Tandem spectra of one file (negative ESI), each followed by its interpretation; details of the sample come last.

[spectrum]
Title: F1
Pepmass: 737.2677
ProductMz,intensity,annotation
59.0138,75.4,C2H3O2-
71.0139,6.5,C3H3O2-
75.0085,7.1,C2H3O3-
101.0244,8.4,C4H5O3-
103.0037,95.3,C3H3O4-
103.0402,8.4,C4H7O3-
161.0457,8.5,C6H9O5-
161.1334,25.2,C12H17-
187.1132,7.7,C13H15O-
192.0140,4.1,
205.1235,32.9,C13H17O2-
269.1020,6.2,
283.0609,12.3,C16H11O5-
383.1346,6.4,C18H23O9-
401.1446,18.7,C18H25O10-
493.2292,4.0,C22H37O12-
589.2681,6.4,C31H41O11-
608.7300,4.6,
633.2577,17.9,C32H41O13-
693.2772,100.0,C34H45O15- loss of CO2
Interpretation: Ion formula probably C35H45O17-. Energy setting: 27.5.

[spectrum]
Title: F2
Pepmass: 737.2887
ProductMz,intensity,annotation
59.0138,67.0,C2H3O2-
71.0138,55.4,C3H3O2-
73.0295,5.2,C3H5O2-
85.0294,9.9,C4H5O2-
87.0088,5.3,C3H3O3-
89.0244,76.8,C3H5O3-
97.0293,10.5,C5H5O2-
101.0244,56.3,C4H5O3-
113.0244,43.9,C5H5O3-
115.0401,15.2,C5H7O3-
117.0558,5.4,C5H9O3-
119.0350,40.2,C4H7O4-
139.0401,5.6,C7H7O3-
161.0453,10.5,C6H9O5-
261.0985,24.2,C11H17O7-
279.1089,28.3,C11H19O8-
359.1360,10.2,C16H23O9-
377.1453,6.5,C16H25O10-
639.2518,86.3,C27H43O17- loss of C5H6O2
737.2891,100.0,precursor
Interpretation: C32H49O19-; most likely C32H50O19 as [M-H]-. No structure assigned. Energy setting: 27.5.

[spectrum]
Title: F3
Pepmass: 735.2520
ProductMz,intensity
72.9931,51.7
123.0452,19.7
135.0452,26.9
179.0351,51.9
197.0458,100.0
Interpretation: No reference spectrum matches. Formula candidates: C35H43O17- 0.63; C36H39N4O13- 0.11. The first would be C35H44O17 as [M-H]-. Assuming C35H43O17-: peaks explained: 197.0458 C9H9O5-, 179.0351 C9H7O4-, 135.0452 C8H7O2-, 123.0452 C7H7O2-, 72.9931 C2HO3-. Energy setting: 27.5.

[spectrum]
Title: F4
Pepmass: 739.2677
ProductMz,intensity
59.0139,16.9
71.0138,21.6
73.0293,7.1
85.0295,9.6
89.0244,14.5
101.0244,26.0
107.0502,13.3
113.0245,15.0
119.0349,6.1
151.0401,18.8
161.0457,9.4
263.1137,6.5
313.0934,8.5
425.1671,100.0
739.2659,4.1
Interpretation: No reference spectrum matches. Formula candidates: C31H47O20- 0.74; C42H44O10P- 0.17; C32H43N4O16- 0.08. Assuming C31H47O20-: fragments: 425.1671 C17H29O12-, 313.0934 C14H17O8-, 263.1137 C11H19O7-, 161.0457 C6H9O5-, 151.0401 C8H7O3-, 119.0349 C4H7O4-, 113.0245 C5H5O3-, 107.0502 C7H7O-, 101.0244 C4H5O3-, 89.0244 C3H5O3-, 85.0295 C4H5O2-, 73.0293 C3H5O2-, 71.0138 C3H3O2-, 59.0139 C2H3O2-. Energy setting: 27.5.

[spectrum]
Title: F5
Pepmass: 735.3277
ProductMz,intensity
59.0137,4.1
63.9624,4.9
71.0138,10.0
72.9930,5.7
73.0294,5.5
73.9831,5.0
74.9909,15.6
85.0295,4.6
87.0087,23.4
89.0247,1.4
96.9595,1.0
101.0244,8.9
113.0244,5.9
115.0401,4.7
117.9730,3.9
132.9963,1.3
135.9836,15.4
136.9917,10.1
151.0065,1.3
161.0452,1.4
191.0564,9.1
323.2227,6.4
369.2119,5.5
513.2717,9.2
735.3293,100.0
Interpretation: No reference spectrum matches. Formula candidates: C34H55O15S- 0.64. Assuming C34H55O15S-: assigned ions: 513.2717 C26H41O10-, 323.2227 C19H31O4-, 191.0564 C7H11O6-, 161.0452 C6H9O5-, 151.0065 C4H7O4S-, 136.9917 C3H5O4S-, 132.9963 C4H5O3S-, 115.0401 C5H7O3-, 113.0244 C5H5O3-, 101.0244 C4H5O3-, 96.9595 HO4S-, 89.0247 C3H5O3-, 87.0087 C3H3O3-, 85.0295 C4H5O2-, 74.9909 C2H3OS-, 73.0294 C3H5O2-, 72.9930 C2HO3-, 71.0138 C3H3O2-, 59.0137 C2H3O2-. Energy setting: 27.5.

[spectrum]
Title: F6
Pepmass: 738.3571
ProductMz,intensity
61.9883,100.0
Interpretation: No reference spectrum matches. No confident formula. Energy setting: 27.5.

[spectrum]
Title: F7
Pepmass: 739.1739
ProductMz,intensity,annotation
57.0345,8.5,C3H5O-
59.0138,7.2,C2H3O2-
85.0294,100.0,C4H5O2-
111.0087,4.3,C5H3O3-
129.0194,9.0,C5H5O4-
135.0450,5.9,C8H7O2-
147.0297,7.1,C5H7O5-
179.0351,12.2,C9H7O4-
191.0199,27.5,C6H7O7-
191.0561,21.4,C7H11O6-
209.0302,5.5,C6H9O8-
353.0885,18.9,C16H17O9-
385.0781,52.0,C16H17O11-
425.1697,7.0,
Interpretation: Ion formula probably C32H35O20-. Energy setting: 27.5.

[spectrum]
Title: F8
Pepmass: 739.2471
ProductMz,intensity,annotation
71.0137,4.7,C3H3O2-
113.0241,5.2,C5H5O3-
147.0451,5.2,C9H7O2-
149.0244,37.9,C8H5O3-
164.0480,100.0,C9H8O3-•
179.0714,13.4,C10H11O3-
190.0271,13.7,C10H6O4-•
205.0509,16.5,C11H9O4-
208.0381,8.9,
223.0612,91.9,C11H11O5-
739.2451,70.3,precursor
Interpretation: Ion formula probably C34H43O18-. Energy setting: 27.5.

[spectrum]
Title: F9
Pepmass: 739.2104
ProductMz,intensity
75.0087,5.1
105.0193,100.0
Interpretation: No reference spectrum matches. Formula candidates: C33H39O19- 0.84; C34H35N4O15- 0.12. The first would be C33H40O19 as [M-H]-. Assuming C33H39O19-: assigned ions: 105.0193 C3H5O4-, 75.0087 C2H3O3-. Energy setting: 27.5.

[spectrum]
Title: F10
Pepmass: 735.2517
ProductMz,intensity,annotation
59.0138,93.4,C2H3O2-
71.0138,51.2,C3H3O2-
85.0293,4.9,C4H5O2-
87.0088,25.9,C3H3O3-
89.0244,85.0,C3H5O3-
96.9600,4.7,
101.0245,37.8,C4H5O3-
113.0244,20.9,C5H5O3-
115.0401,30.3,C5H7O3-
119.0349,29.6,C4H7O4-
153.0557,3.9,C8H9O3-
179.0562,24.5,C6H11O6-
309.0778,4.2,C18H13O5-
324.1007,19.4,C19H16O5-•
339.1243,26.3,C20H19O5-
531.1884,4.1,C27H31O11-
637.2145,60.4,C30H37O15- loss of C5H6O2
735.2515,100.0,precursor
Interpretation: Ion formula probably C35H43O17-. Energy setting: 27.5.

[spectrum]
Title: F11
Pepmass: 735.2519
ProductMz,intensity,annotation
59.0138,9.4,C2H3O2-
87.0087,7.3,C3H3O3-
101.0244,7.5,C4H5O3-
164.0482,7.7,C9H8O3-•
176.0116,7.3,
191.0351,26.1,C10H7O4-
205.0506,21.8,C11H9O4-
223.0617,9.1,C11H11O5-
292.0741,7.5,C18H12O4-•
309.1138,15.4,C19H17O4-
323.0572,9.9,C18H11O6-
324.1011,8.7,C19H16O5-•
333.0769,8.2,C20H13O5-
338.0815,19.5,
353.1037,53.5,C20H17O6-
365.1036,8.7,C21H17O6-
368.0898,13.3,C20H16O7-•
371.1151,11.5,C20H19O7-
383.1140,22.7,C21H19O7-
529.2667,7.1,
582.1741,7.9,C30H30O12-•
583.1827,28.6,C30H31O12-
587.1797,9.3,C29H31O13-
599.1778,26.1,C30H31O13-
617.2265,18.0,C31H37O13-
629.2248,41.4,C32H37O13-
647.2387,16.6,
735.2533,100.0,precursor
Interpretation: Ion formula probably C35H43O17-. Energy setting: 27.5.

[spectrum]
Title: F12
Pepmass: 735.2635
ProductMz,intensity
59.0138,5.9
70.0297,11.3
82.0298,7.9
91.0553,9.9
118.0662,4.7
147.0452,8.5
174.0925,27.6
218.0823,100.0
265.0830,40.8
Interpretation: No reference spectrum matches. Formula candidates: C34H43N2O16- 0.16. By mass alone: 91.0553 C7H7-, 82.0298 C4H4NO-, 70.0297 C3H4NO-, 59.0138 C2H3O2-. Energy setting: 27.5.

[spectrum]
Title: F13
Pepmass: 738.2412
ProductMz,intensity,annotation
59.0138,41.0,C2H3O2-
146.0373,9.1,
161.0608,9.8,C10H9O2-
164.0476,5.7,
179.0715,28.6,C10H11O3-
306.0410,53.2,
308.0547,5.7,
321.0648,21.4,C18H11NO5-•
322.0725,23.8,C18H12NO5-
323.0799,9.7,
336.0883,100.0,C19H14NO5-
337.0956,30.9,C19H15NO5-•
338.1036,6.8,C19H16NO5-
516.1666,58.9,C29H26NO8-
Interpretation: C37H40NO15-; most likely C35H37NO13 as [M+CH3COO]-. No structure assigned. Energy setting: 27.5.

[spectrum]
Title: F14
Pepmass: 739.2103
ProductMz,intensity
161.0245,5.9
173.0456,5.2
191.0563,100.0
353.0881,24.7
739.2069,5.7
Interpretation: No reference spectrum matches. Formula candidates: C33H39O19- 0.80; C34H35N4O15- 0.11. The first would be C33H40O19 as [M-H]-. Assuming C33H39O19-: fragment formulas: 353.0881 C16H17O9-, 191.0563 C7H11O6-, 173.0456 C7H9O5-, 161.0245 C9H5O3-. Energy setting: 27.5.

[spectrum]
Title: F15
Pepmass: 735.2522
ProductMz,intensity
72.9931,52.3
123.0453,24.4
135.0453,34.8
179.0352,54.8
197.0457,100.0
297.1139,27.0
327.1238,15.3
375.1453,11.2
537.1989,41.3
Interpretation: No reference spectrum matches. Formula candidates: C35H43O17- 0.71; C36H39N4O13- 0.12; C46H40O7P- 0.10. The first would be C35H44O17 as [M-H]-. Assuming C35H43O17-: fragment formulas: 537.1989 C26H33O12-, 375.1453 C20H23O7-, 327.1238 C19H19O5-, 297.1139 C18H17O4-, 197.0457 C9H9O5-, 179.0352 C9H7O4-, 135.0453 C8H7O2-, 123.0453 C7H7O2-, 72.9931 C2HO3-. Energy setting: 27.5.

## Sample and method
Source given for the study: Coptis chinensis
Acquired on: Q Exactive
Title: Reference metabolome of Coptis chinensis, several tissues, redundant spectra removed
